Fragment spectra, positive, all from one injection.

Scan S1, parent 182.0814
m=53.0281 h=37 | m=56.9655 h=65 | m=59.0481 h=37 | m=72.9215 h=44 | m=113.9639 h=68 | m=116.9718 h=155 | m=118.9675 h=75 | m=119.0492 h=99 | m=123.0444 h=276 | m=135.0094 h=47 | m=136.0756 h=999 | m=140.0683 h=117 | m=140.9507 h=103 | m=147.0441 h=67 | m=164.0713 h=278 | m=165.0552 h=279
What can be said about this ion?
C9H12NO3+; most likely C9H11NO3 as [M+H]+. No structure assigned. RT = 188 s.
Fragment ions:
m/z 119.0492 C8H7O+ (CH5NO2 lost)
m/z 123.0444 C7H7O2+ (C2H5NO lost)
m/z 136.0756 C8H10NO+ (CH2O2 lost)
m/z 147.0441 C9H7O2+ (H2O + NH3 lost)
m/z 164.0713 C9H10NO2+ (H2O lost)
m/z 165.0552 C9H9O3+ (NH3 lost)
Chance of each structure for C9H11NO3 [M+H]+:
Tyrosine, NC(Cc1ccc(O)cc1)C(=O)O: 0.13
none of these: 0.87

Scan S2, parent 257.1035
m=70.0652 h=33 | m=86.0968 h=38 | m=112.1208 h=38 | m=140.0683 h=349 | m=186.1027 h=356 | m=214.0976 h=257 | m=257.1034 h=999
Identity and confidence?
[M+H]+ of C13H12N4O2, probably Lumiflavin, Cc1cc2nc3c(O)nc(=O)nc-3n(C)c2cc1C. Likely class: Pteridines and derivatives. RT = 171 s.
Fragment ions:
m/z 70.0652 C4H8N+
m/z 140.0683 C5H8N4O+•
m/z 186.1027 C11H12N3+ (C2HNO2 lost)
m/z 214.0976 C12H12N3O+ (HNCO lost)
m/z 257.1034 C13H13N4O2+ precursor
Chance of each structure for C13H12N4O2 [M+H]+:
Lumiflavin, Cc1cc2nc3c(O)nc(=O)nc-3n(C)c2cc1C: 0.81
none of these: 0.19

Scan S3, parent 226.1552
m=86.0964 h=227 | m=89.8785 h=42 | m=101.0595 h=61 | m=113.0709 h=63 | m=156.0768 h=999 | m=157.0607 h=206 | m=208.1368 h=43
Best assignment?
Ion formula probably C11H20N3O2+. This ion alone may not settle the call. RT = 164 s.
Fragment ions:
m/z 86.0964 C5H12N+
m/z 101.0595 C5H9O2+
m/z 113.0709 C5H9N2O+
m/z 156.0768 C6H10N3O2+ (C5H10 lost)

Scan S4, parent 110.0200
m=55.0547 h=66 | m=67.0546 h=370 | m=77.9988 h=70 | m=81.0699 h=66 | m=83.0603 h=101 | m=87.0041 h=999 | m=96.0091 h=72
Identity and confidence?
Likely magnesium adduct ion: MgC2H4N3O+. This scan alone may not settle the call. RT = 181 s

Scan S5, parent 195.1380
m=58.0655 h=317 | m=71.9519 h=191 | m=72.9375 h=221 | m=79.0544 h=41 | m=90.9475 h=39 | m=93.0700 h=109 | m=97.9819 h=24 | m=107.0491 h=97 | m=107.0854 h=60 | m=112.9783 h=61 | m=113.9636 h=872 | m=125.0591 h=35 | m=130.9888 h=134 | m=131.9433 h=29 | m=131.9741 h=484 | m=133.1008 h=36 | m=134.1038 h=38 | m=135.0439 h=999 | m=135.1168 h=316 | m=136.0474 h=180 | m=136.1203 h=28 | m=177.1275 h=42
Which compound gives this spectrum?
C12H19O2+; most likely C12H18O2 as [M+H]+. No structure assigned. Some main peaks are unassigned, so the spectrum may be mixed. RT = 161 s

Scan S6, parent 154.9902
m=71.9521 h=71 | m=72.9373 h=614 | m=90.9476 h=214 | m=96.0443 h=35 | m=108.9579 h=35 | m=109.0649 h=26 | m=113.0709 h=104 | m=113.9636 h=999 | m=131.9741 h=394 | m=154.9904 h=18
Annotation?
Likely inorganic or metal-containing ion. RT = 163 s

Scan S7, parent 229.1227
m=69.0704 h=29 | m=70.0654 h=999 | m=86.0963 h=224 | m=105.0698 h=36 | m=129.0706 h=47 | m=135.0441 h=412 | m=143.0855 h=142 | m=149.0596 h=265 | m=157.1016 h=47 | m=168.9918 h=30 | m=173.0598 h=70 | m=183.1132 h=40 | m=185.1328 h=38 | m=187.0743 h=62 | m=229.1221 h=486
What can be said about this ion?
Fragments with one fitting formula: 143.0855 C11H11+, 86.0963 C5H12N+, 70.0654 C4H8N+. Possible markers: 86.0963 (leucine or isoleucine immonium), 70.0654 (proline immonium). RT = 180 s

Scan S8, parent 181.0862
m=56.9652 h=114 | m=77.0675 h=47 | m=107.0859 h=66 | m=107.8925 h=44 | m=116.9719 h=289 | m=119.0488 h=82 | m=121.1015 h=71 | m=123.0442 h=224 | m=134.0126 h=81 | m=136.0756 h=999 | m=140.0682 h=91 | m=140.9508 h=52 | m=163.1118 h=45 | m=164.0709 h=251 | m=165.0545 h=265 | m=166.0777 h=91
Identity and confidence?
Ion formula probably C10H13O3+. This scan alone may not settle the call. Some main peaks are unassigned, so the spectrum may be mixed. RT = 170 s

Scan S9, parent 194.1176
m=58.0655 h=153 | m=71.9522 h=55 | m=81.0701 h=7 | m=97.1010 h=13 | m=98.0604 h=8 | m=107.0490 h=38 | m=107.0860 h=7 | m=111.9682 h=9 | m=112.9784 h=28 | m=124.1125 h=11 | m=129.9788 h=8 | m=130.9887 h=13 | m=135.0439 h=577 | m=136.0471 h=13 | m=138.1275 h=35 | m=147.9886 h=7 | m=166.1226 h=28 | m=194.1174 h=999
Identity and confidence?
[M]+ of C11H16NO2; best candidate, uncertain: (4-carboxyphenyl)methyl-trimethylazanium, C[N+](C)(C)Cc1ccc(C(=O)O)cc1. RT = 179 s.
Fragment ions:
m/z 58.0655 C3H8N+
m/z 107.0490 C7H7O+ (C4H9NO lost)
m/z 135.0439 C8H7O2+ (C3H9N lost)
m/z 138.1275 C9H16N+ (C2O2 lost)
m/z 166.1226 C10H16NO+ (CO lost)
m/z 194.1174 C11H16NO2+ precursor
Chance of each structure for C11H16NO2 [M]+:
(4-carboxyphenyl)methyl-trimethylazanium, C[N+](C)(C)Cc1ccc(C(=O)O)cc1: 0.56
(3-carboxyphenyl)methyl-trimethylazanium, C[N+](C)(C)Cc1cccc(C(=O)O)c1: 0.06
none of these: 0.38

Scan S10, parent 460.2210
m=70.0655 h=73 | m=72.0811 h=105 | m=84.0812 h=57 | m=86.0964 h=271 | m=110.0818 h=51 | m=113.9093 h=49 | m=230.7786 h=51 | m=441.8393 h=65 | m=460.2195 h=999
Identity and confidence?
[M+Na]+ of C25H31N3O4; a weak lead is Dicoumaroyl Spermidine, O=C(C=Cc1ccc(O)cc1)NCCCCNCCCNC(=O)C=Cc1ccc(O)cc1 or something close to it. This ion alone may not settle the call. RT = 182 s.
Fragment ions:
m/z 70.0655 C4H8N+
m/z 72.0811 C4H10N+
m/z 84.0812 C5H10N+
m/z 86.0964 C5H12N+
m/z 460.2195 C25H31N3NaO4+ precursor

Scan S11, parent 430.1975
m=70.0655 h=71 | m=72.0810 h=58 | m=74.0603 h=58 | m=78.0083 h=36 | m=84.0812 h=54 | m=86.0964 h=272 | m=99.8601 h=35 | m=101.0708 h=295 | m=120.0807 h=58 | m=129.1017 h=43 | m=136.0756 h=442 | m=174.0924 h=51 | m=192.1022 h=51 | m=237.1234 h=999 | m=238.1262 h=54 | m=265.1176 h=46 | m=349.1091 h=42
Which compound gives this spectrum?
Likely Thr-Tyr-Phe, CC(O)C(N)C(=O)NC(Cc1ccc(O)cc1)C(=O)NC(Cc1ccccc1)C(=O)O or a close isomer (C22H27N3O6, [M+H]+). RT = 163 s.
Fragment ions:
m/z 70.0655 C4H8N+
m/z 72.0810 C4H10N+
m/z 74.0603 C3H8NO+
m/z 84.0812 C5H10N+
m/z 86.0964 C5H12N+
m/z 101.0708 C4H9N2O+
m/z 120.0807 C8H10N+
m/z 129.1017 C6H13N2O+
m/z 136.0756 C8H10NO+
m/z 192.1022 C11H14NO2+
m/z 237.1234 C12H17N2O3+
m/z 265.1176 C13H17N2O4+
Chance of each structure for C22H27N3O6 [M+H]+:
Thr-Tyr-Phe, CC(O)C(N)C(=O)NC(Cc1ccc(O)cc1)C(=O)NC(Cc1ccccc1)C(=O)O: 0.73
none of these: 0.27

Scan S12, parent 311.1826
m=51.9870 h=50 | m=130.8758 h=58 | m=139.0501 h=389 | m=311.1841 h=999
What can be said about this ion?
Ion formula probably C15H28NaO5+. This scan alone may not settle the call. RT = 176 s

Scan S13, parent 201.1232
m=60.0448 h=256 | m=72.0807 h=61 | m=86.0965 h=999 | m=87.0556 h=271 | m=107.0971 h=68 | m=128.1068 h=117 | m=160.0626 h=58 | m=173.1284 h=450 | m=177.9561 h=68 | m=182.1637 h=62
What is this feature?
C9H17N2O3+; most likely C9H16N2O3 as [M+H]+. No structure assigned. Likely class: Carboxylic acids and derivatives. RT = 172 s.
Fragment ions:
m/z 60.0448 C2H6NO+
m/z 72.0807 C4H10N+
m/z 86.0965 C5H12N+
m/z 87.0556 C3H7N2O+
m/z 128.1068 C7H14NO+ (C2H3NO2 lost)
m/z 173.1284 C8H17N2O2+ (CO lost)
Chance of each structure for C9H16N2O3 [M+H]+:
Cyclo-(Ile-Ser), CCC(C)C1NC(=O)C(CO)NC1=O: 0.21
CC(C)CC1N=C(O)C(CO)N=C1O: 0.19
none of these: 0.60

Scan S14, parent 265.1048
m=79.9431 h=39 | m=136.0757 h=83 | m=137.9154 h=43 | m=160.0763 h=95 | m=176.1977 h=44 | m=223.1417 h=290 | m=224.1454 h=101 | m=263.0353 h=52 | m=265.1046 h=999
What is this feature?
Ion formula probably C12H18NaO5+. This ion alone may not settle the call. RT = 164 s

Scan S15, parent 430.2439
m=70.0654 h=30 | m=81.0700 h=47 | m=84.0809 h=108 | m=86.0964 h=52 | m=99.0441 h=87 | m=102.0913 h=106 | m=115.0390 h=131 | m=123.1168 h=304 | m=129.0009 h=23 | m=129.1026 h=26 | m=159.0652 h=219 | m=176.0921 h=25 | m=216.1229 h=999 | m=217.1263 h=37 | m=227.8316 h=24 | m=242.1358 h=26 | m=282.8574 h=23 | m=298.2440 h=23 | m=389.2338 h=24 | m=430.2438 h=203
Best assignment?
[M+H]+ of C21H35NO8, probably COC(=O)CCC(=O)OCCN1C(C)(C)CC(OC(=O)CCC(=O)OC)CC1(C)C. Likely class: Carboxylic acids and derivatives. RT = 187 s.
Fragment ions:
m/z 81.0700 C6H9+
m/z 84.0809 C5H10N+ tetrahydropyridinium (piperidine type)
m/z 86.0964 C5H12N+
m/z 99.0441 C5H7O2+
m/z 102.0913 C5H12NO+
m/z 115.0390 C5H7O3+
m/z 123.1168 C9H15+
m/z 159.0652 C7H11O4+
m/z 216.1229 C10H18NO4+
m/z 430.2438 C21H36NO8+ precursor
Chance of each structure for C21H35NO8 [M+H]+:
COC(=O)CCC(=O)OCCN1C(C)(C)CC(OC(=O)CCC(=O)OC)CC1(C)C: 0.77
none of these: 0.23

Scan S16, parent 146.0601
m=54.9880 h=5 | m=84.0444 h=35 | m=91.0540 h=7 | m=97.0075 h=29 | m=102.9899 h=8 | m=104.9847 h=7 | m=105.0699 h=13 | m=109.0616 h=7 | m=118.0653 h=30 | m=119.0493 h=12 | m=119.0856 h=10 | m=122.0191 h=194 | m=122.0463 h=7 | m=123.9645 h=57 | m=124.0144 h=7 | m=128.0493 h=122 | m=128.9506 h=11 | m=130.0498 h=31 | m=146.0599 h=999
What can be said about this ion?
The ion is C9H8NO+. RT = 192 s

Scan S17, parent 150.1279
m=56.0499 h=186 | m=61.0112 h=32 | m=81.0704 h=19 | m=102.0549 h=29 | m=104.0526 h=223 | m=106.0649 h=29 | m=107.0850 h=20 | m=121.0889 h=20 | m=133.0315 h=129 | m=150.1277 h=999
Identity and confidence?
Ion formula probably C10H16N+. RT = 174 s

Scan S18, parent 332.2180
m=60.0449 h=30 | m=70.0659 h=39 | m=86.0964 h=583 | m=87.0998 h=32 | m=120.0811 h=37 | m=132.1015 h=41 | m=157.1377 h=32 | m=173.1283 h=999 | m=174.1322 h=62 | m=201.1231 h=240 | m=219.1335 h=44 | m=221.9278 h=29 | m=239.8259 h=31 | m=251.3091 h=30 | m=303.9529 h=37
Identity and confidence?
[M+H]+ of C15H29N3O5; a weak lead is Ser-Ile-Leu, CCC(C)C(NC(=O)C(N)CO)C(=O)NC(CC(C)C)C(=O)O or something close to it. Likely class: Carboxylic acids and derivatives. RT = 165 s.
Fragment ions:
m/z 86.0964 C5H12N+
m/z 132.1015 C6H14NO2+
m/z 173.1283 C8H17N2O2+
m/z 201.1231 C9H17N2O3+
m/z 219.1335 C9H19N2O4+
Chance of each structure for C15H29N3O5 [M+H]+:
Ser-Ile-Ile, CCC(C)C(NC(=O)C(NC(=O)C(N)CO)C(C)CC)C(=O)O: 0.16
Ser-Ile-Leu, CCC(C)C(NC(=O)C(N)CO)C(=O)NC(CC(C)C)C(=O)O: 0.10
Ser-Leu-Leu, CC(C)CC(NC(=O)C(CC(C)C)NC(=O)C(N)CO)C(=O)O: 0.04
Ser-Leu-Ile, CCC(C)C(NC(=O)C(CC(C)C)NC(=O)C(N)CO)C(=O)O: 0.04
none of these: 0.66

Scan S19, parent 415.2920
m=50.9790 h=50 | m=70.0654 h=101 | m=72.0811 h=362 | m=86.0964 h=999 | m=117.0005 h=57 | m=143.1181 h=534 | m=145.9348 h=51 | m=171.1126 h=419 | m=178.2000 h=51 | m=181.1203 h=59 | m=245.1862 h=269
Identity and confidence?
[M+H]+ of C20H38N4O5; a weak lead is CC(C)CC(NC(=O)C(CC(C)C)NC(=O)C(NC(=O)C(C)N)C(C)C)C(=O)O or something close to it. Likely class: Polypeptides. RT = 185 s.
Fragment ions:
m/z 70.0654 C4H8N+
m/z 72.0811 C4H10N+
m/z 86.0964 C5H12N+
m/z 143.1181 C7H15N2O+
m/z 171.1126 C8H15N2O2+
m/z 245.1862 C12H25N2O3+

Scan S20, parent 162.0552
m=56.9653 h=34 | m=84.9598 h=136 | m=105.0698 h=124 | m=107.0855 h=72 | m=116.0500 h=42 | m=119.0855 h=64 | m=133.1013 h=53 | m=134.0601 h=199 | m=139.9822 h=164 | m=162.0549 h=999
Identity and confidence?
Ion formula probably C9H8NO2+. This scan alone may not settle the call. RT = 175 s

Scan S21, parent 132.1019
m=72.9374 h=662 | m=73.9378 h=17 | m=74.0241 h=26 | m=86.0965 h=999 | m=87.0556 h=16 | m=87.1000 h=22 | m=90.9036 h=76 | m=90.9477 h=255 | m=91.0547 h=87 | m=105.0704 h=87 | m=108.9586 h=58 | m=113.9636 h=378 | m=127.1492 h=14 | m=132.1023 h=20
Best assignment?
C6H14NO2+; most likely C6H13NO2 as [M+H]+. No structure assigned. Some main peaks are unassigned, so the spectrum may be mixed. RT = 168 s

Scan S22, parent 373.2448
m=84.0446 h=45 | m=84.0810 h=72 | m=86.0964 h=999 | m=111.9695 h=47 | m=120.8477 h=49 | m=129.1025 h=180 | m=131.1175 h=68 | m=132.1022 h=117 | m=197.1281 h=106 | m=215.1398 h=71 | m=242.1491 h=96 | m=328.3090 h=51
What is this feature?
[M+H]+ of C17H32N4O5; a weak lead is Leu-Gln-Ile, CCC(C)C(NC(=O)C(CCC(N)=O)NC(=O)C(N)CC(C)C)C(=O)O or something close to it. RT = 165 s.
Fragment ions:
m/z 84.0446 C4H6NO+
m/z 84.0810 C5H10N+
m/z 86.0964 C5H12N+
m/z 129.1025 C6H13N2O+
m/z 131.1175 C6H15N2O+
m/z 132.1022 C6H14NO2+
m/z 197.1281 C10H17N2O2+
m/z 215.1398 C10H19N2O3+
m/z 242.1491 C11H20N3O3+

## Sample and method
Organism: Rattus norvegicus
Instrument: Q Exactive
Study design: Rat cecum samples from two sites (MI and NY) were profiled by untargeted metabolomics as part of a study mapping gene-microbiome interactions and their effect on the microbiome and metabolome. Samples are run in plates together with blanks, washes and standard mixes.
Setting: site NY
Material: cecum
Extract: 50% MeOH
Method: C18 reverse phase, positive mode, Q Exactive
Dataset: CMI - SEED - Cecum Metabolomics
